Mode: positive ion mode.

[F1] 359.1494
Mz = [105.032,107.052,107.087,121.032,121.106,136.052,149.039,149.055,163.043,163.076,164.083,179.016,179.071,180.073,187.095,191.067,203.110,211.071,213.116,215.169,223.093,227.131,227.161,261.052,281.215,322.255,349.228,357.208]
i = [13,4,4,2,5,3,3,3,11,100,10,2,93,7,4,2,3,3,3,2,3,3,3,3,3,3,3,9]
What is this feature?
Ion C20H23O6+, likely [M+H]+ of C20H22O6; structure open. This scan alone may not settle the call. Estimated probability 0.72. It comes off at 5.3 min.
Assigned peaks: 163.076 C10H11O2+; 179.071 C10H11O3+

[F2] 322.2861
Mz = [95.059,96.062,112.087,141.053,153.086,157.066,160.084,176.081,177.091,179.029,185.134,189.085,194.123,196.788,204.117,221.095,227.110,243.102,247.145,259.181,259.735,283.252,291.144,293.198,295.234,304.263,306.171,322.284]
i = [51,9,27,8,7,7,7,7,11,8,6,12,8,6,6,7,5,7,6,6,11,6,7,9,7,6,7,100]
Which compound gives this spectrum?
[M+H]+ of C19H35N3O; a weak lead is histamine-C14:0, CCCCCCCCCCCCCC(=O)NCCc1ncc[nH]1 or something close to it. It comes off at 5.3 min.

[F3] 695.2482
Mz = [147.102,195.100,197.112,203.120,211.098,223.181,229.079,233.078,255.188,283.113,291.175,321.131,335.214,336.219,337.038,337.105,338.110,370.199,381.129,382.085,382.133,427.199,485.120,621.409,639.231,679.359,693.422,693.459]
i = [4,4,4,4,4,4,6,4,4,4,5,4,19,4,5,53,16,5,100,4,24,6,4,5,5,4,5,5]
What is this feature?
Formula candidates: C28H43N2O18+ (89% of fragment height). It comes off at 5.3 min.

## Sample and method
Organism or sample type: Homo sapiens
MS platform: maXis
Run details: clinical group: deceased; treatment: decomposition of donor body outdoors; material: skin swab; extract: 80% methanol; method: reverse phase C18, positive ESI, maXis II
Title: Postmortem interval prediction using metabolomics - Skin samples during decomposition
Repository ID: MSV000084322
